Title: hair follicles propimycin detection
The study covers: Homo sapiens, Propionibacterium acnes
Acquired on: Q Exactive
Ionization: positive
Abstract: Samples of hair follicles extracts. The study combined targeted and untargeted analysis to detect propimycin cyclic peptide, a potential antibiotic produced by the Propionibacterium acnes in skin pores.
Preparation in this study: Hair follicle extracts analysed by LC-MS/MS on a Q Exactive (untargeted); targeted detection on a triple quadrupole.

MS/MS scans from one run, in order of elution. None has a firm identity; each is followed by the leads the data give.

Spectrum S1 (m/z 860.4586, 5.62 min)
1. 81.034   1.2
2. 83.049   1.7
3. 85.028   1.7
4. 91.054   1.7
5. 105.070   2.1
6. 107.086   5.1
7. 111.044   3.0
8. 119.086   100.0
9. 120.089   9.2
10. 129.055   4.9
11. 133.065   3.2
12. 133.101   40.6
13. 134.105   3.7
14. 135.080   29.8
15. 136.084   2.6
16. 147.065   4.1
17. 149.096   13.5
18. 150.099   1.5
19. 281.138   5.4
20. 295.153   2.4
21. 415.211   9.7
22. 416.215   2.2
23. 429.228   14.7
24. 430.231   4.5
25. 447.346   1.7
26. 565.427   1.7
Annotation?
Fragments with one fitting formula: 149.096 C10H13O+, 135.080 C9H11O+, 133.101 C10H13+, 119.086 C9H11+, 107.086 C8H11+. No confident formula. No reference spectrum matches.

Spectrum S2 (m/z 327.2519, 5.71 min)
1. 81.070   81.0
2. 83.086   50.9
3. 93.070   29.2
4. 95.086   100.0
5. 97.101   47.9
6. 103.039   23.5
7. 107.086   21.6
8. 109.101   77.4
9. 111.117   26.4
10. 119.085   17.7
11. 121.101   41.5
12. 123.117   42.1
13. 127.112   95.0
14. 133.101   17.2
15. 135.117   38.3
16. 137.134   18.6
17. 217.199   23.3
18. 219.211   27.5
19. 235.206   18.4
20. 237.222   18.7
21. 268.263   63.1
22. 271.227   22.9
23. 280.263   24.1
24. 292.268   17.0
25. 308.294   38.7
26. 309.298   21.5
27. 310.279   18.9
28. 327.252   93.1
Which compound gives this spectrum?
Tentative composition C19H35O4+. Estimated probability 0.57.
Peak assignments: m/z 81.070 C6H9+; m/z 83.086 C6H11+; m/z 93.070 C7H9+; m/z 95.086 C7H11+; m/z 97.101 C7H13+; m/z 103.039 C4H7O3+; m/z 107.086 C8H11+; m/z 109.101 C8H13+; m/z 111.117 C8H15+; m/z 119.085 C9H11+; m/z 127.112 C8H15O+; m/z 133.101 C10H13+; m/z 219.211 C16H27+; m/z 235.206 C16H27O+ (loss of C3H8O3); m/z 237.222 C16H29O+ (loss of C3H6O3); m/z 271.227 C16H31O3+ (loss of C3H4O); m/z 327.252 precursor

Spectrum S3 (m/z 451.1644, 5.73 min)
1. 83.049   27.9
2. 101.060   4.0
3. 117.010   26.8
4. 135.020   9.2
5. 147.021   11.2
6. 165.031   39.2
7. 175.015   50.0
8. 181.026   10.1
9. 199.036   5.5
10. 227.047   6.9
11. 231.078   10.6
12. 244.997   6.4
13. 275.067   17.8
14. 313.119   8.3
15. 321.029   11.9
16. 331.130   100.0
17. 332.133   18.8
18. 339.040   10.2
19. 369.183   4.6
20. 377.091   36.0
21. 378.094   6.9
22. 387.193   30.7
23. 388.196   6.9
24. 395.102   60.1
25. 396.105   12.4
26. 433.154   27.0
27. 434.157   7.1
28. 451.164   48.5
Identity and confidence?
Tentative composition C19H33O8P2+. Estimated probability 0.61.
Peak assignments: m/z 83.049 C5H7O+; m/z 101.060 C5H9O2+; m/z 135.020 C4H8O3P+; m/z 147.021 C5H8O3P+; m/z 165.031 C5H10O4P+; m/z 175.015 C6H8O4P+; m/z 181.026 C5H10O5P+; m/z 227.047 C10H12O4P+; m/z 231.078 C10H16O4P+; m/z 244.997 C5H11O7P2+; m/z 313.119 C15H22O5P+; m/z 321.029 C11H15O7P2+; m/z 339.040 C11H17O8P2+; m/z 369.183 C19H30O5P+ (loss of H3O3P); m/z 377.091 C15H23O7P2+ (loss of C4H10O); m/z 395.102 C15H25O8P2+ (loss of C4H8); m/z 433.154 C19H31O7P2+ (loss of H2O); m/z 451.164 precursor

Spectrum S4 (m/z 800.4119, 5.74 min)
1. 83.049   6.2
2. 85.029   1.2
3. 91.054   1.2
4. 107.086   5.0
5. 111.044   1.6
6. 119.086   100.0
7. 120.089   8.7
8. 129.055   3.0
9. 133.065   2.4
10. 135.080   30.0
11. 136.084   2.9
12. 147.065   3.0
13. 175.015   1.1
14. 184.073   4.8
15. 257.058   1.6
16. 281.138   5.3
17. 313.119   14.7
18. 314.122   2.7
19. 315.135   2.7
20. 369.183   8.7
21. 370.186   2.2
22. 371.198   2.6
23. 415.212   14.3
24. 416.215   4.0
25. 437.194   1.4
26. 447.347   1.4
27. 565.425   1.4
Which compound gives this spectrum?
Fragments with one fitting formula: 135.080 C9H11O+, 119.086 C9H11+, 107.086 C8H11+, 83.049 C5H7O+. No confident formula. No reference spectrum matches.

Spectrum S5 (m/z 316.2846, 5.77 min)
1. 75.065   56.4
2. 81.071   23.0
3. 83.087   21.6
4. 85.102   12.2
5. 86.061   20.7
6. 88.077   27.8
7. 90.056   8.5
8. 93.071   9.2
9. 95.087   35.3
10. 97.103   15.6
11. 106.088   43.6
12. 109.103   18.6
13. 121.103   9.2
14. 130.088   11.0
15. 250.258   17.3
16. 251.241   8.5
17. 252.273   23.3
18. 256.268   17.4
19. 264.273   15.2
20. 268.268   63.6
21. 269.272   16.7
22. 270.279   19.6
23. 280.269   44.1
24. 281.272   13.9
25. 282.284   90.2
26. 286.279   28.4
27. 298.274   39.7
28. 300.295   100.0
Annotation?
Precursor loses H2O to 298.274, CH2O2 to 270.279. No confident formula. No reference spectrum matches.

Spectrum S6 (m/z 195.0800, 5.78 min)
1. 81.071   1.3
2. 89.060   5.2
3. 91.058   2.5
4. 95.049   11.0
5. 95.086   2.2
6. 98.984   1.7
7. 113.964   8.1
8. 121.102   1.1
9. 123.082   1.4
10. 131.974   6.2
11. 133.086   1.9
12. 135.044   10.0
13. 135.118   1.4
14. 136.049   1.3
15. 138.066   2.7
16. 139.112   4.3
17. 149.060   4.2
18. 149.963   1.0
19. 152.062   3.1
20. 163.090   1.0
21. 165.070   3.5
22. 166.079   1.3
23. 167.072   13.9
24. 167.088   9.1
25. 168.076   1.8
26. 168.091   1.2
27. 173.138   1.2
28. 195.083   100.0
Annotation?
Precursor loses CH2O to 165.070. Fragments with one fitting formula: 133.086 C6H13O3+, 95.049 C6H7O+, 89.060 C4H9O2+. No confident formula. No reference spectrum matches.

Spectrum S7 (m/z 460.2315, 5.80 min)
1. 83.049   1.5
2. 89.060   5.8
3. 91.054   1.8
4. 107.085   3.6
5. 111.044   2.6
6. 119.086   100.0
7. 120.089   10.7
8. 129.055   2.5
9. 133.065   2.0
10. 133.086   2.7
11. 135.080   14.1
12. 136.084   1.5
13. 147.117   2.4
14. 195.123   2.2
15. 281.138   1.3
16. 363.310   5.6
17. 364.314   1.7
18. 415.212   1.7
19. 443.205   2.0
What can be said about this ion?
Tentative composition C25H34NO7+. Estimated probability 0.77.
Peak assignments: m/z 119.086 C9H11+; m/z 135.080 C9H11O+

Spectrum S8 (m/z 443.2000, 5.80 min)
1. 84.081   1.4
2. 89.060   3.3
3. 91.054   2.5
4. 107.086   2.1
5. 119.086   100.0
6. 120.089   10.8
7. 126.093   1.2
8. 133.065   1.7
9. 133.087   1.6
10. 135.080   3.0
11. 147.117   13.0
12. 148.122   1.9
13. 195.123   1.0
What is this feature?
Tentative formulas, best first: C24H31N2O4S+ (score 0.56, explains 85%). Top candidate: [M+H]+ of C24H30N2O4S. Under C24H31N2O4S+: fragment formulas: 147.117 C11H15+, 119.086 C9H11+. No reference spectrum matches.

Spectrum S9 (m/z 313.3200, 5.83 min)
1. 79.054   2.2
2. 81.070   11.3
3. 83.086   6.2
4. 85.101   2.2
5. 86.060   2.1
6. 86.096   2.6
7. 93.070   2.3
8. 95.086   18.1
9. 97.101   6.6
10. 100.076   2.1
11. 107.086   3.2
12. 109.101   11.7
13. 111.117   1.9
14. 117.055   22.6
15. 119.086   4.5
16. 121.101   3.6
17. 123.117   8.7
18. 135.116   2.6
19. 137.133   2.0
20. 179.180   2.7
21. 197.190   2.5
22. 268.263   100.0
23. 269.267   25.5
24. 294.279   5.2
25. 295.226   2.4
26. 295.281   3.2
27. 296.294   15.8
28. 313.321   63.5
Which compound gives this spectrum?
Precursor loses NH3 to 296.294, C2H7N to 268.263. Tentative formulas, best first: C19H41N2O+ (score 0.56, explains 72%). Top candidate: [M+H]+ of C19H40N2O. Under C19H41N2O+: fragment formulas: 296.294 C19H38NO+, 268.263 C17H34NO+, 119.086 C9H11+, 109.101 C8H13+, 97.101 C7H13+, 95.086 C7H11+, 83.086 C6H11+, 81.070 C6H9+. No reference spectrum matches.

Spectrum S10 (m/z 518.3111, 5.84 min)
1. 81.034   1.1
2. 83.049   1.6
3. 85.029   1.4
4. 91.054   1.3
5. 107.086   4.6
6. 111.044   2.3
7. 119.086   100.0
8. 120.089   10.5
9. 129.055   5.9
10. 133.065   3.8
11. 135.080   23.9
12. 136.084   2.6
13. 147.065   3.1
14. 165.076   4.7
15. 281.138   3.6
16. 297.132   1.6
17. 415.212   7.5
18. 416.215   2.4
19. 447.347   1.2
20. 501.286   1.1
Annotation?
Fragments with one fitting formula: 135.080 C9H11O+, 129.055 C6H9O3+, 119.086 C9H11+. No confident formula. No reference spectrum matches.

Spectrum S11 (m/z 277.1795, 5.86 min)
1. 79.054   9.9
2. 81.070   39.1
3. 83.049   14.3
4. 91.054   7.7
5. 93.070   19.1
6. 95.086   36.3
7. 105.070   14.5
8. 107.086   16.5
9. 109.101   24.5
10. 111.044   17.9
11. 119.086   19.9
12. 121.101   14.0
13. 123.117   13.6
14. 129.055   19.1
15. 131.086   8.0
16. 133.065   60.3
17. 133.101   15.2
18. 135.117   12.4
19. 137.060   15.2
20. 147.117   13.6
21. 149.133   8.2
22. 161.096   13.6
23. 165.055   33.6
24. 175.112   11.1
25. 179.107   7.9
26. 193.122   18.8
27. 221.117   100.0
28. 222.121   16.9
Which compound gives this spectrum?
Precursor loses C4H8 to 221.117. Tentative formulas, best first: C17H25O3+ (score 0.79, explains 96%). Under C17H25O3+: assigned ions: 221.117 C13H17O3+, 193.122 C12H17O2+, 179.107 C11H15O2+, 175.112 C12H15O+, 165.055 C9H9O3+, 161.096 C11H13O+, 149.133 C11H17+, 147.117 C11H15+, 137.060 C8H9O2+, 133.101 C10H13+, 133.065 C9H9O+, 131.086 C10H11+, 129.055 C6H9O3+, 119.086 C9H11+, 111.044 C6H7O2+, 109.101 C8H13+, 107.086 C8H11+, 105.070 C8H9+, 95.086 C7H11+, 93.070 C7H9+, 91.054 C7H7+, 83.049 C5H7O+, 81.070 C6H9+, 79.054 C6H7+. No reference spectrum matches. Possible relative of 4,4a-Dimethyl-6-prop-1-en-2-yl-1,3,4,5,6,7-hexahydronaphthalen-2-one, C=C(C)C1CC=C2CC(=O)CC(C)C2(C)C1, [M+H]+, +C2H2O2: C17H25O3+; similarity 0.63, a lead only.

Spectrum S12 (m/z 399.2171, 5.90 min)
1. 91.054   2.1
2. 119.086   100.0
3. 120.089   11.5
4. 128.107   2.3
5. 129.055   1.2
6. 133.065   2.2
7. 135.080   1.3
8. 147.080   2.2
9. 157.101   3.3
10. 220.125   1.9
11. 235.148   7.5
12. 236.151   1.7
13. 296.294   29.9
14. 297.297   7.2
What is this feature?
Tentative composition C24H31O5+. Estimated probability 0.67.
Peak assignments: m/z 119.086 C9H11+; m/z 235.148 C18H19+

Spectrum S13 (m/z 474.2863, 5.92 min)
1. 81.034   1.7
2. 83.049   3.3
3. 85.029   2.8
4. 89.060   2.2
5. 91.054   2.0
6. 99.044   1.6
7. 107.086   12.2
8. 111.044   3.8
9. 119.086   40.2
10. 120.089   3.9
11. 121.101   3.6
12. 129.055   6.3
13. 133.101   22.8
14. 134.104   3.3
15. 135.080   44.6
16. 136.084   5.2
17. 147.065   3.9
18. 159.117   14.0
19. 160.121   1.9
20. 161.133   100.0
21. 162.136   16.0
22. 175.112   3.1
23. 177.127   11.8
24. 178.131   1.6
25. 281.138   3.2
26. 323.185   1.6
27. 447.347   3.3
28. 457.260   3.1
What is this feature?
Likely formula C27H36O6 ([M+NH4]+, ion C27H40NO6+). Estimated probability 0.82.
Peak assignments: m/z 107.086 C8H11+; m/z 119.086 C9H11+; m/z 129.055 C6H9O3+; m/z 133.101 C10H13+; m/z 135.080 C9H11O+; m/z 159.117 C12H15+; m/z 161.133 C12H17+; m/z 177.127 C12H17O+

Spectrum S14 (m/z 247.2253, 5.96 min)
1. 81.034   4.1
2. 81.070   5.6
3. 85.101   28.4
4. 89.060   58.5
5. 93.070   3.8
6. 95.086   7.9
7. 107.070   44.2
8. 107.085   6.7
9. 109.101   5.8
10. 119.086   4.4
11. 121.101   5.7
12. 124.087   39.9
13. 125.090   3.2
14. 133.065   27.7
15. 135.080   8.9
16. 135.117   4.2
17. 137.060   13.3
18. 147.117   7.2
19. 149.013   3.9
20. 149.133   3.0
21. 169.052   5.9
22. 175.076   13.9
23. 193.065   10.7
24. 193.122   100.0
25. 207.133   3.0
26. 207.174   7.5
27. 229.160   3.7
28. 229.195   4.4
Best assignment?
Fragments with one fitting formula: 107.070 C4H11O3+, 89.060 C4H9O2+, 85.101 C6H13+. No confident formula. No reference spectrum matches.

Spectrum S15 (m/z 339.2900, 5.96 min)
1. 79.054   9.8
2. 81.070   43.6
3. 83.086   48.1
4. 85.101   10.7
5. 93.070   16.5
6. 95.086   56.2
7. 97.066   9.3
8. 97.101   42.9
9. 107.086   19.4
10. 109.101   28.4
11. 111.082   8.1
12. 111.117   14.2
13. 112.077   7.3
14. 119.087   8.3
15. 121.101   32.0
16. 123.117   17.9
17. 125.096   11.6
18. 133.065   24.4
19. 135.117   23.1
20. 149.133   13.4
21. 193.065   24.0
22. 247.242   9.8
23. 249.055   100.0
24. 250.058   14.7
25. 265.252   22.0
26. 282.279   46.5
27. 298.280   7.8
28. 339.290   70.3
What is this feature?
The ion is C21H39O3+. Possibly formed in the source. Estimated probability 0.94.
Peak assignments: m/z 79.054 C6H7+; m/z 81.070 C6H9+; m/z 83.086 C6H11+; m/z 85.101 C6H13+; m/z 93.070 C7H9+; m/z 95.086 C7H11+; m/z 97.066 C6H9O+; m/z 97.101 C7H13+; m/z 107.086 C8H11+; m/z 109.101 C8H13+; m/z 111.117 C8H15+; m/z 125.096 C8H13O+; m/z 133.065 C9H9O+; m/z 149.133 C11H17+; m/z 247.242 C18H31+ (loss of C3H8O3); m/z 265.252 C18H33O+ (loss of C3H6O2); m/z 339.290 precursor

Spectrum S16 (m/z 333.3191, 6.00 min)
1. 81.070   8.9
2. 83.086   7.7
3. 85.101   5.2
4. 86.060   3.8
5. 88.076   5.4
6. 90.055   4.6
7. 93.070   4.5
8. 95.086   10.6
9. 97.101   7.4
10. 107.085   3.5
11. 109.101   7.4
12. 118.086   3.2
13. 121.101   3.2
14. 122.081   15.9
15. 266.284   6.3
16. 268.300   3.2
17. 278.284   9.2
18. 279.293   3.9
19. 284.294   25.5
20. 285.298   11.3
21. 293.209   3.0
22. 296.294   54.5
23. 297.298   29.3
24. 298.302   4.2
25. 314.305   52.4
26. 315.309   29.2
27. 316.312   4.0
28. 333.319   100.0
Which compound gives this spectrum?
Precursor loses H2O to 315.309, 2 H2O to 297.298. Fragments with one fitting formula: 122.081 C4H12NO3+, 118.086 C5H12NO2+, 109.101 C8H13+, 107.085 C8H11+, 97.101 C7H13+, 95.086 C7H11+, 93.070 C7H9+, 90.055 C3H8NO2+, 88.076 C4H10NO+, 86.060 C4H8NO+, 85.101 C6H13+, 83.086 C6H11+, 81.070 C6H9+. No confident formula. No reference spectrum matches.

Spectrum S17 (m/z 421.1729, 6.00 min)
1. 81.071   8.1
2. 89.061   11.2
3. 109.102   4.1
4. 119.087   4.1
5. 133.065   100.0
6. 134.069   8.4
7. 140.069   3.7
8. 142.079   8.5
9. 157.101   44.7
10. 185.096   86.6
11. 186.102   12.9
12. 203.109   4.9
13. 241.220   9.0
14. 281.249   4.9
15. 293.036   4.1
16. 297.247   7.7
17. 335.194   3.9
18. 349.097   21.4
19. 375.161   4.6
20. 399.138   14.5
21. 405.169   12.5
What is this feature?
Fragments with one fitting formula: 157.101 C12H13+, 81.071 C6H9+. No confident formula. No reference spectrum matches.

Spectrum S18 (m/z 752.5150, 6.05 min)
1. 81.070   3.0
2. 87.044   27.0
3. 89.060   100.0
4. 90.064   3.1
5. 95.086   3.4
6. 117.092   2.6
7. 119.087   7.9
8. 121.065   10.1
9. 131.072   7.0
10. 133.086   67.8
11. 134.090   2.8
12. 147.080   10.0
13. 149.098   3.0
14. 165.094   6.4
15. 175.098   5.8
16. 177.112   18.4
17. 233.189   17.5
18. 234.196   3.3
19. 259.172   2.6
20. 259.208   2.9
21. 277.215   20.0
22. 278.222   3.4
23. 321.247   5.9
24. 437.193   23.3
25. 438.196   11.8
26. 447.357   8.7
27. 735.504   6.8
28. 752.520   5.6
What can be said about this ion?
Tentatively CC(C)(C)CC(C)(C)c1ccc(OCCOCCOCCOCCOCCOCCOCCOCCOCCOCCOCCOCCO)cc1 (C38H70O13, [M+NH4]+). Estimated probability 0.57.
Ranked candidates for C38H70O13 [M+NH4]+: CC(C)(C)CC(C)(C)c1ccc(OCCOCCOCCOCCOCCOCCOCCOCCOCCOCCOCCOCCO)cc1 (57%); CCCCCCCCc1ccc(OCCOCCOCCOCCOCCOCCOCCOCCOCCOCCOCCOCCO)cc1 (8%); not listed (35%)
Peak assignments: m/z 87.044 C4H7O2+; m/z 89.060 C4H9O2+; m/z 121.065 C8H9O+; m/z 133.086 C6H13O3+; m/z 147.080 C10H11O+; m/z 177.112 C8H17O4+; m/z 233.189 C16H25O+; m/z 277.215 C18H29O2+; m/z 438.196 C18H32NO11+; m/z 752.520 precursor

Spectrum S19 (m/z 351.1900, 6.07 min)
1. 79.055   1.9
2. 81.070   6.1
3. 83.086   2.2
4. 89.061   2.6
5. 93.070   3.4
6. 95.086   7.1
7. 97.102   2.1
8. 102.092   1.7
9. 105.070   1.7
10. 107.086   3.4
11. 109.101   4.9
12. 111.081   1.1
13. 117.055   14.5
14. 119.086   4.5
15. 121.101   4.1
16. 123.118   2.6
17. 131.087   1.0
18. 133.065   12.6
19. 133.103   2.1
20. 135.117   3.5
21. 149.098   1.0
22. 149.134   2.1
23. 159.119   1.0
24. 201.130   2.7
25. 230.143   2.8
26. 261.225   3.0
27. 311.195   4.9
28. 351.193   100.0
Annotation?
Fragments with one fitting formula: 119.086 C9H11+, 117.055 C5H9O3+, 111.081 C7H11O+, 109.101 C8H13+, 107.086 C8H11+, 105.070 C8H9+, 102.092 C5H12NO+, 95.086 C7H11+, 93.070 C7H9+, 83.086 C6H11+, 81.070 C6H9+. No confident formula. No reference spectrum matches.
